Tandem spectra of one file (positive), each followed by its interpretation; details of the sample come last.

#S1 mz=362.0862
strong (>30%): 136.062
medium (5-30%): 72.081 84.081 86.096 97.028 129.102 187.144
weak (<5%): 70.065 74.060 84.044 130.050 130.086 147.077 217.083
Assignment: Ion C11H17N5O7P+, likely [M+H]+ of C11H16N5O7P; structure open. Retention 26 s.
Fragment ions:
  70.065 C4H8N+
  72.081 C4H10N+
  84.044 C4H6NO+
  84.081 C5H10N+
  86.096 C5H12N+
  97.028 C5H5O2+
  129.102 C6H13N2O+
  136.062 C5H6N5+
Ranked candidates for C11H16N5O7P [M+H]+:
  COP(=O)(O)OCC1OC(n2cnc3c(N)ncnc32)C(O)C1O 21%
  2'-O-methyladenosine 5'-monophosphate, COC1C(O)C(COP(=O)(O)O)OC1n1cnc2c(N)ncnc21 4%
  other 75%

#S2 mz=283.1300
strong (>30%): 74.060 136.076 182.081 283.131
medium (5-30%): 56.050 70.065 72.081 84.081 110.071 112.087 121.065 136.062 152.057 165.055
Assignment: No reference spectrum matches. No confident formula. By mass alone: 136.076 C8H10NO+, 136.062 C5H6N5+, 121.065 C8H9O+, 112.087 C5H10N3+, 110.071 C5H8N3+, 84.081 C5H10N+, 74.060 C3H8NO+, 72.081 C4H10N+, 70.065 C4H8N+, 56.050 C3H6N+. Often a marker: 136.076 (tyrosine immonium), 84.081 (lysine or pipecolate immonium), 70.065 (proline immonium); isomers are possible. Retention 27 s.

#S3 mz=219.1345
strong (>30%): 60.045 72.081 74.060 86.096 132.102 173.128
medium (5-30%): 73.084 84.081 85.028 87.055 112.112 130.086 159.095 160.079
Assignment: Ion C9H19N2O4+, likely [M+H]+ of C9H18N2O4; structure open. Class: Carboxylic acids and derivatives. Retention 29 s.
Fragment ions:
  60.045 C2H6NO+
  72.081 C4H10N+
  74.060 C3H8NO+
  84.081 C5H10N+
  85.028 C4H5O2+
  86.096 C5H12N+
  87.055 C3H7N2O+
  112.112 C7H14N+
  130.086 C6H12NO2+ (C3H7NO2 lost)
  132.102 C6H14NO2+ (C3H5NO2 lost)
  173.128 C8H17N2O2+ (CH2O2 lost)
Ranked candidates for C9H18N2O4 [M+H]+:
  Serylleucine, CC(C)CC(NC(=O)C(N)CO)C(=O)O 30%
  Ser-Ile, CCC(C)C(NC(=O)C(N)CO)C(=O)O 13%
  other 57%

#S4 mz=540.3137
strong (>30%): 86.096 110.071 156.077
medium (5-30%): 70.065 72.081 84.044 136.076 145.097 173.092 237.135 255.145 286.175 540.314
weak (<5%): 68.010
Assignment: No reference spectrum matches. No confident formula. By mass alone: 173.092 C7H13N2O3+, 156.077 C6H10N3O2+, 145.097 C6H13N2O2+, 136.076 C8H10NO+, 110.071 C5H8N3+, 86.096 C5H12N+, 84.044 C4H6NO+, 72.081 C4H10N+, 70.065 C4H8N+. Often a marker: 110.071 (histidine immonium), 86.096 (leucine or isoleucine immonium), 70.065 (proline immonium); isomers are possible. Retention 39 s.

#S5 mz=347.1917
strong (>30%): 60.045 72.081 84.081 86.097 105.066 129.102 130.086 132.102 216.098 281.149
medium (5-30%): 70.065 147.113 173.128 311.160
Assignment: Tentatively Ser-Gln-Ile, CCC(C)C(NC(=O)C(CCC(N)=O)NC(=O)C(N)CO)C(=O)O or a related isomer (C14H26N4O6, [M+H]+). Class: Carboxylic acids and derivatives. Retention 40 s.
Fragment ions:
  60.045 C2H6NO+
  70.065 C4H8N+
  72.081 C4H10N+
  84.081 C5H10N+
  86.097 C5H12N+
  105.066 C3H9N2O2+
  129.102 C6H13N2O+
  130.086 C6H12NO2+
  132.102 C6H14NO2+
  147.113 C6H15N2O2+
  173.128 C8H17N2O2+
  216.098 C8H14N3O4+
Ranked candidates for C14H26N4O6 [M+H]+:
  Ser-Gln-Ile, CCC(C)C(NC(=O)C(CCC(N)=O)NC(=O)C(N)CO)C(=O)O 13%
  Ser-Gln-Leu, CC(C)CC(NC(=O)C(CCC(N)=O)NC(=O)C(N)CO)C(=O)O 10%
  other 77%

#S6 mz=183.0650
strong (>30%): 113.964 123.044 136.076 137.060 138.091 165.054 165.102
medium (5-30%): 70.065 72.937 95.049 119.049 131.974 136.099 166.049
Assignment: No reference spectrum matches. No confident formula. Mass differences fit H2O to 165.054, CH2O2 to 137.060, C2H4O2 to 123.044, CH2O2 + H2O to 119.049. By mass alone: 123.044 C7H7O2+, 95.049 C6H7O+. Retention 41 s.

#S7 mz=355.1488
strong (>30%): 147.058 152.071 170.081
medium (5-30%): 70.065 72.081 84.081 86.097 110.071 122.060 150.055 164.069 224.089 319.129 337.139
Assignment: Ion C16H23N2O7+, likely [M+H]+ of C16H22N2O7; structure open. Retention 43 s.
Fragment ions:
  70.065 C4H8N+
  72.081 C4H10N+
  84.081 C5H10N+
  86.097 C5H12N+
  122.060 C7H8NO+
  150.055 C8H8NO2+
  152.071 C8H10NO2+
  170.081 C8H12NO3+
  319.129 C16H19N2O5+ (2 H2O lost)
  337.139 C16H21N2O6+ (H2O lost)

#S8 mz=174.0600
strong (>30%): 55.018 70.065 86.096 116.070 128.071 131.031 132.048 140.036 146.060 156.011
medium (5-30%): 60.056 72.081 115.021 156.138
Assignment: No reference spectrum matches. No confident formula. By mass alone: 128.071 C6H10NO2+, 116.070 C5H10NO2+, 86.096 C5H12N+, 72.081 C4H10N+, 70.065 C4H8N+, 55.018 C3H3O+. Often a marker: 86.096 (leucine or isoleucine immonium), 70.065 (proline immonium); isomers are possible. Retention 43 s.

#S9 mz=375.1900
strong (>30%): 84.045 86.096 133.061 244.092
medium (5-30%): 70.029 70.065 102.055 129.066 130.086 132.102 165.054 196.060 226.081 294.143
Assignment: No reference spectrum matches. No confident formula. By mass alone: 132.102 C6H14NO2+, 130.086 C6H12NO2+, 129.066 C5H9N2O2+, 102.055 C4H8NO2+, 86.096 C5H12N+, 84.045 C4H6NO+, 70.065 C4H8N+, 70.029 C3H4NO+. Often a marker: 86.096 (leucine or isoleucine immonium), 84.045 (glutamate or glutamine fragment), 70.065 (proline immonium); isomers are possible. Retention 46 s.

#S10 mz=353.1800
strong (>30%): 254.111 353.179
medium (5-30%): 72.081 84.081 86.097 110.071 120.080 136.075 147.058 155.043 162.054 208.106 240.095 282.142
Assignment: Ion formula probably C14H26N4NaO5+. Another ion of the same compound would help confirm this. Retention 46 s.
Fragment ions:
  72.081 C4H10N+
  84.081 C5H10N+
  86.097 C5H12N+
  110.071 C5H8N3+
  120.080 C8H10N+
  136.075 C8H10NO+
  155.043 C4H8N2NaO3+
  162.054 C9H8NO2+
  208.106 C8H15N3NaO2+
  240.095 C8H15N3NaO4+
  254.111 C9H17N3NaO4+ (C5H9NO lost)
  282.142 C11H21N3NaO4+ (C3H5NO lost)
  353.179 C14H26N4NaO5+ (precursor)

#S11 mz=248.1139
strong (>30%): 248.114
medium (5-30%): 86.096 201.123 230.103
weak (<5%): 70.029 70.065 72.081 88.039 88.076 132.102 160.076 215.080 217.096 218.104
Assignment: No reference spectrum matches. No confident formula. Mass differences fit H2O to 230.103. By mass alone: 132.102 C6H14NO2+, 88.076 C4H10NO+, 88.039 C3H6NO2+, 86.096 C5H12N+, 72.081 C4H10N+, 70.065 C4H8N+, 70.029 C3H4NO+. Often a marker: 86.096 (leucine or isoleucine immonium), 70.065 (proline immonium); isomers are possible. Retention 46 s.

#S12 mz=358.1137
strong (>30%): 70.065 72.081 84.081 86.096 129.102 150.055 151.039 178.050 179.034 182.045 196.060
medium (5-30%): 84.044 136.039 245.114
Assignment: Composition C15H20NO9+; not identified further. Retention 47 s.
Fragment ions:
  70.065 C4H8N+
  72.081 C4H10N+
  84.044 C4H6NO+
  84.081 C5H10N+
  86.096 C5H12N+
  136.039 C7H6NO2+
  150.055 C8H8NO2+
  151.039 C8H7O3+
  178.050 C9H8NO3+
  179.034 C9H7O4+
  182.045 C8H8NO4+
  196.060 C9H10NO4+
Ranked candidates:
  CC(=O)OCC(O)C(OC(C)=O)C1OC(C(=O)O)=CC2OC(C)=NC21 as [M+H]+ 7%
  CC(=O)NC1C(OC(C)=O)CC2(O)OC1C(C(O)COC(C)=O)OC2=O as [M+H-H2O]+ 3%
  other 90%

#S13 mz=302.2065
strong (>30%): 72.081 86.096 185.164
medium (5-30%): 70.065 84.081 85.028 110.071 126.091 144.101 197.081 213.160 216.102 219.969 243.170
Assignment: Tentatively Ile-Val-Ala, CCC(C)C(N)C(=O)NC(C(=O)NC(C)C(=O)O)C(C)C or a related isomer (C14H27N3O4, [M+H]+). Retention 49 s.
Fragment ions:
  70.065 C4H8N+
  72.081 C4H10N+
  84.081 C5H10N+
  85.028 C4H5O2+
  86.096 C5H12N+
  110.071 C5H8N3+
  126.091 C7H12NO+
  144.101 C7H14NO2+
  185.164 C10H21N2O+
  213.160 C11H21N2O2+ (C3H7NO2 lost)
  243.170 C12H23N2O3+ (C2H5NO lost)
Ranked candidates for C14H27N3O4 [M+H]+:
  Ile-Val-Ala, CCC(C)C(N)C(=O)NC(C(=O)NC(C)C(=O)O)C(C)C 23%
  Val-Ile-Ala, CCC(C)C(NC(=O)C(N)C(C)C)C(=O)NC(C)C(=O)O 4%
  Leu-Val-Ala, CC(C)CC(N)C(=O)NC(C(=O)NC(C)C(=O)O)C(C)C 3%
  other 70%

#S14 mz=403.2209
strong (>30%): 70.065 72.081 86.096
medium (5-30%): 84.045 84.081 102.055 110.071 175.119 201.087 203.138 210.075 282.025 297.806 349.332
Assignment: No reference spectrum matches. No confident formula. By mass alone: 110.071 C5H8N3+, 102.055 C4H8NO2+, 86.096 C5H12N+, 84.081 C5H10N+, 84.045 C4H6NO+, 72.081 C4H10N+, 70.065 C4H8N+. Often a marker: 86.096 (leucine or isoleucine immonium), 70.065 (proline immonium); isomers are possible. Retention 54 s.

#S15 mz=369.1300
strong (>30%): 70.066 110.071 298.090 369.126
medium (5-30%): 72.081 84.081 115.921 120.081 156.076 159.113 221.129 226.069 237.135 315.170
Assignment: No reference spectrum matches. No confident formula. By mass alone: 159.113 C7H15N2O2+, 120.081 C8H10N+, 110.071 C5H8N3+, 84.081 C5H10N+, 72.081 C4H10N+, 70.066 C4H8N+. Often a marker: 120.081 (phenylalanine immonium), 110.071 (histidine immonium), 84.081 (lysine or pipecolate immonium); isomers are possible. Retention 60 s.

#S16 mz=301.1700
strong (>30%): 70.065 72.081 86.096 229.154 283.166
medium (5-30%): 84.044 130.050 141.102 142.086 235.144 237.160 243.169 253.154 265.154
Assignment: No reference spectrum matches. No confident formula. By mass alone: 141.102 C7H13N2O+, 86.096 C5H12N+, 84.044 C4H6NO+, 72.081 C4H10N+, 70.065 C4H8N+. Often a marker: 86.096 (leucine or isoleucine immonium), 70.065 (proline immonium); isomers are possible. Retention 63 s.

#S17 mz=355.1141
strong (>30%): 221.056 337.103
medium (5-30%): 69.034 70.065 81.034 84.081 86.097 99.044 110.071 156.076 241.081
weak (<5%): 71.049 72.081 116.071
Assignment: Ion C15H19N2O8+, likely [M+H]+ of C15H18N2O8; structure open. This scan alone may not settle the call. Retention 64 s.
Fragment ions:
  69.034 C4H5O+
  70.065 C4H8N+
  71.049 C4H7O+
  72.081 C4H10N+
  81.034 C5H5O+
  84.081 C5H10N+
  86.097 C5H12N+
  99.044 C5H7O2+
  116.071 C5H10NO2+
  221.056 C10H9N2O4+
  241.081 C10H13N2O5+
  337.103 C15H17N2O7+ (H2O lost)

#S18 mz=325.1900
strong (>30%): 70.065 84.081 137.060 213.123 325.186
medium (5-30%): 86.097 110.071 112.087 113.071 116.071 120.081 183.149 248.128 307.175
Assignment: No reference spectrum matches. Candidate ion formulas, none certain: C12H29N4O4S+ (score 0.24, explains 83%). By mass alone: 120.081 C8H10N+, 116.071 C5H10NO2+, 113.071 C5H9N2O+, 112.087 C5H10N3+, 110.071 C5H8N3+, 86.097 C5H12N+, 84.081 C5H10N+, 70.065 C4H8N+. Often a marker: 86.097 (leucine or isoleucine immonium), 84.081 (lysine or pipecolate immonium), 70.065 (proline immonium); isomers are possible. Retention 65 s.

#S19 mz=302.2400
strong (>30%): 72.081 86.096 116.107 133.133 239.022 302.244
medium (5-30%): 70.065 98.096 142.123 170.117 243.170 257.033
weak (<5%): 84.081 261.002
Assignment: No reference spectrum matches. No confident formula. By mass alone: 133.133 C6H17N2O+, 98.096 C6H12N+, 86.096 C5H12N+, 72.081 C4H10N+, 70.065 C4H8N+. Often a marker: 86.096 (leucine or isoleucine immonium), 70.065 (proline immonium); isomers are possible. Retention 70 s.

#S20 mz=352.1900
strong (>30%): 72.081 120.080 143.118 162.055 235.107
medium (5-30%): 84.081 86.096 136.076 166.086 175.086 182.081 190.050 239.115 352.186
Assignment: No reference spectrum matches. No confident formula. By mass alone: 143.118 C7H15N2O+, 136.076 C8H10NO+, 120.080 C8H10N+, 86.096 C5H12N+, 84.081 C5H10N+, 72.081 C4H10N+. Often a marker: 136.076 (tyrosine immonium), 120.080 (phenylalanine immonium); isomers are possible. Retention 73 s.

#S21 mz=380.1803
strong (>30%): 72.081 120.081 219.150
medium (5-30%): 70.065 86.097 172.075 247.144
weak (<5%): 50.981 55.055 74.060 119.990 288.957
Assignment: Tentatively Val-Phe-Asp, CC(C)C(N)C(=O)NC(Cc1ccccc1)C(=O)NC(CC(=O)O)C(=O)O or a related isomer (C18H25N3O6, [M+H]+). Class: Polypeptides. Retention 74 s.
Fragment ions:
  70.065 C4H8N+
  72.081 C4H10N+
  74.060 C3H8NO+
  86.097 C5H12N+
  120.081 C8H10N+
  172.075 C11H10NO+
  219.150 C13H19N2O+
  247.144 C14H19N2O2+
Ranked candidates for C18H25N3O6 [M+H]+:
  Val-Phe-Asp, CC(C)C(N)C(=O)NC(Cc1ccccc1)C(=O)NC(CC(=O)O)C(=O)O 63%
  other 37%

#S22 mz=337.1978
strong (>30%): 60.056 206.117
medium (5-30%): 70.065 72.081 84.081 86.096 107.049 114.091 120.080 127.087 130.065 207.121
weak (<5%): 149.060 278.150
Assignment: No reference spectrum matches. Candidate ion formulas, none certain: C15H25N6O3+ (score 0.18, explains 95%). By mass alone: 130.065 C9H8N+, 127.087 C6H11N2O+, 120.080 C8H10N+, 114.091 C6H12NO+, 107.049 C7H7O+, 86.096 C5H12N+, 84.081 C5H10N+, 72.081 C4H10N+, 70.065 C4H8N+. Retention 77 s.

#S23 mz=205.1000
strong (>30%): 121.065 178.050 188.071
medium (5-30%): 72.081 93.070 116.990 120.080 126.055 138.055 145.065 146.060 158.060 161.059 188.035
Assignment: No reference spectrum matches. No confident formula. By mass alone: 72.081 C4H10N+. Retention 85 s.

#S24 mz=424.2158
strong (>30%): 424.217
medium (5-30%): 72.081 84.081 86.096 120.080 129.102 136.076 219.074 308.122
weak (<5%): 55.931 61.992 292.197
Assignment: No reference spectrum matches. No confident formula. By mass alone: 136.076 C8H10NO+, 129.102 C6H13N2O+, 120.080 C8H10N+, 86.096 C5H12N+, 84.081 C5H10N+, 72.081 C4H10N+. Often a marker: 136.076 (tyrosine immonium), 120.080 (phenylalanine immonium), 86.096 (leucine or isoleucine immonium); isomers are possible. Retention 86 s.

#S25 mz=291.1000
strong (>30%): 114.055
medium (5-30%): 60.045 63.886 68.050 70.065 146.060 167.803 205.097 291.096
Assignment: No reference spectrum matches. Candidate ion formulas, none certain: C11H19N2O5S+ (score 0.60, explains 84%). If right, neutral C11H18N2O5S, [M+H]+. If C11H19N2O5S+: main product ions: 205.097 C11H13N2O2+, 146.060 C9H8NO+, 114.055 C5H8NO2+, 70.065 C4H8N+, 68.050 C4H6N+, 60.045 C2H6NO+. Retention 87 s.

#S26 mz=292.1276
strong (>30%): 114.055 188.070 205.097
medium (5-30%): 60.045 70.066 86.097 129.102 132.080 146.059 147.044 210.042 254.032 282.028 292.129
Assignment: Likely NC(CO)C(=O)NC(Cc1c[nH]c2ccccc12)C(=O)O or a close isomer (C14H17N3O4, [M+H]+). Retention 89 s.
Fragment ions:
  60.045 C2H6NO+
  70.066 C4H8N+
  86.097 C5H12N+
  114.055 C5H8NO2+
  129.102 C6H13N2O+
  132.080 C9H10N+
  146.059 C9H8NO+
  147.044 C9H7O2+
  188.070 C11H10NO2+
  205.097 C11H13N2O2+ (C3H5NO2 lost)
  292.129 C14H18N3O4+ (precursor)
Ranked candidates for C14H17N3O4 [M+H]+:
  NC(CO)C(=O)NC(Cc1c[nH]c2ccccc12)C(=O)O 70%
  other 30%

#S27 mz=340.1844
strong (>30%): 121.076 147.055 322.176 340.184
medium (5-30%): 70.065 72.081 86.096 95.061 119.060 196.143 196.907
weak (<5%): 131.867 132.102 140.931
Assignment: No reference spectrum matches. No confident formula. By mass alone: 121.076 C7H9N2+, 119.060 C7H7N2+, 95.061 C5H7N2+, 86.096 C5H12N+, 72.081 C4H10N+, 70.065 C4H8N+. Often a marker: 70.065 (proline immonium); isomers are possible. Retention 95 s.

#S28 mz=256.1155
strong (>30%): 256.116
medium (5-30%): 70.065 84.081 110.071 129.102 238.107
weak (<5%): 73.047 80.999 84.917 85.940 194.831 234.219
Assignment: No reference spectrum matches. No confident formula. By mass alone: 110.071 C5H8N3+, 84.081 C5H10N+, 70.065 C4H8N+. Often a marker: 110.071 (histidine immonium), 84.081 (lysine or pipecolate immonium), 70.065 (proline immonium); isomers are possible. Retention 102 s.

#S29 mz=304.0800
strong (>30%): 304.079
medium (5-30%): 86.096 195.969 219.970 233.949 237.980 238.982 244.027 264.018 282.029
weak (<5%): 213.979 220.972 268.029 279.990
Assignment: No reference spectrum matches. No confident formula. By mass alone: 86.096 C5H12N+. Often a marker: 86.096 (leucine or isoleucine immonium); isomers are possible. Retention 103 s.

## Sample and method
Organism: Homo sapiens
Acquired on: Q Exactive
Preparation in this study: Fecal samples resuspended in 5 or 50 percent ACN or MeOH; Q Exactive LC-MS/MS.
Sample: extract: 50% methanol; material: feces
Title: Fecal characterization test dataset
Keywords: feces
